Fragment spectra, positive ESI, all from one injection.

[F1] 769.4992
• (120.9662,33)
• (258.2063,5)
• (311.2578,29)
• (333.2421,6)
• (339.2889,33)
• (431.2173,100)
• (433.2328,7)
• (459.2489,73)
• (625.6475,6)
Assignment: Ion formula probably C40H75NaO10P+.
Peaks: 459.2489 = C21H41NaO7P+; 433.2328 = C19H39NaO7P+; 431.2173 = C19H37NaO7P+; 339.2889 = C21H39O3+; 333.2421 = C21H33O3+; 311.2578 = C19H35O3+

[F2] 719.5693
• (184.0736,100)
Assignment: Probably SM 34:1;O3, C39H79N2O7P, as [M+H]+.
Peaks: 184.0736 = C5H15NO4P+

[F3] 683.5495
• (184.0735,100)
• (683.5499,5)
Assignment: Likely formula C39H77N2O6P ([M+H-H2O]+, ion C39H76N2O5P+).
Peaks: 683.5499 = precursor; 184.0735 = C5H15NO4P+

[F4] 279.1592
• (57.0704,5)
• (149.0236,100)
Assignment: Tentatively MEHP, CCCCC(CC)COC(=O)c1ccccc1C(=O)O (C16H22O4, [M+H]+).
Peaks: 149.0236 = C8H5O3+; 57.0704 = C4H9+
Chance of each structure for C16H22O4 [M+H]+: MEHP, CCCCC(CC)COC(=O)c1ccccc1C(=O)O 65%; Octyl hydrogen phthalate, CCCCCCCCOC(=O)c1ccccc1C(=O)O 4%; something else 31%

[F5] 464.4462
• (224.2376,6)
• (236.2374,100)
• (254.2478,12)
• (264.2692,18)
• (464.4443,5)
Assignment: A weak lead: Cer 30:1;O2, C30H59NO3, [M+H-H2O]+.
Peaks: 464.4443 = precursor; 264.2692 = C18H34N+; 254.2478 = C16H32NO+; 236.2374 = C16H30N+; 224.2376 = C15H30N+

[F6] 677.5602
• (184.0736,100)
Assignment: Probably SM 32:0;O2, C37H77N2O6P, as [M+H]+. This scan alone may not settle the call.
Peaks: 184.0736 = C5H15NO4P+

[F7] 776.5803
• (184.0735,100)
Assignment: A weak lead: PC 34:1;O, C42H82NO9P, [M+H]+.
Peaks: 184.0735 = C5H15NO4P+

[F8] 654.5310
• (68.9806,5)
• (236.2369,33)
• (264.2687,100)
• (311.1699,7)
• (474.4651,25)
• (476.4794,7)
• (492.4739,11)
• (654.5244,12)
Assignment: A weak lead: HexCer 32:1;O2, C38H73NO8, [M+H-H2O]+. Another ion of the same compound would help confirm this.
Peaks: 654.5244 = precursor; 264.2687 = C18H34N+; 236.2369 = C16H30N+

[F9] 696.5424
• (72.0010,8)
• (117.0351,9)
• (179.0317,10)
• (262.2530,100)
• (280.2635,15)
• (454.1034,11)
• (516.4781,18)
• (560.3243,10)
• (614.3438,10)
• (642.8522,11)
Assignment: Composition C40H74NO8+; not identified further. Likely class: Sphingolipids.
Peaks: 516.4781 = C34H62NO2+; 280.2635 = C18H34NO+; 262.2530 = C18H32N+

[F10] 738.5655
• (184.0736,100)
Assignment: Formula candidates: C39H81NO9P+, score 0.51. If right, neutral C39H80NO9P, [M+H]+. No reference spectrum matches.

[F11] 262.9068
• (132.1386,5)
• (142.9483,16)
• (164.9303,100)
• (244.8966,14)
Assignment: Likely inorganic or metal-containing ion.

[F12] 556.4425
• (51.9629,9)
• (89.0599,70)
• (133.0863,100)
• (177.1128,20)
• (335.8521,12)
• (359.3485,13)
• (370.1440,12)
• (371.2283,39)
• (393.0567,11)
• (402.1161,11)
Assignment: Likely Octaethylene glycol monododecyl ether, CCCCCCCCCCCCOCCOCCOCCOCCOCCOCCOCCOCCO or a close isomer (C28H58O9, [M+NH4]+).
Peaks: 371.2283 = C16H35O9+; 177.1128 = C8H17O4+; 133.0863 = C6H13O3+; 89.0599 = C4H9O2+
Chance of each structure for C28H58O9 [M+NH4]+: Octaethylene glycol monododecyl ether, CCCCCCCCCCCCOCCOCCOCCOCCOCCOCCOCCOCCO 73%; something else 27%

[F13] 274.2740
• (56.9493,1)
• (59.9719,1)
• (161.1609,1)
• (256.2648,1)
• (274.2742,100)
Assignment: Ion formula probably C16H36NO2+.

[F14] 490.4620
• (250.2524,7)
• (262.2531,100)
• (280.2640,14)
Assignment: Likely formula C32H61NO3 ([M+H-H2O]+, ion C32H60NO2+).
Peaks: 280.2640 = C18H34NO+; 262.2531 = C18H32N+; 250.2524 = C17H32N+

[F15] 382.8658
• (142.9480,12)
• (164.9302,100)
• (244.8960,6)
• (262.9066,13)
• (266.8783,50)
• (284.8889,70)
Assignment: Likely inorganic or metal-containing ion.

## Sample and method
Sample origin: Homo sapiens
Acquired on: Thermo Q Exactive Orbitrap
Method: positive polarity, reversed-phase C18
Material: LNCaP AI cells
Extract: butanol-methanol (1:1)
Strain: LNCaP AI
Sample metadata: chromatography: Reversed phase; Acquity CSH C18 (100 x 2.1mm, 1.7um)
Title: THEM6-mediated lipid remodelling sustains stress resistance in cancer
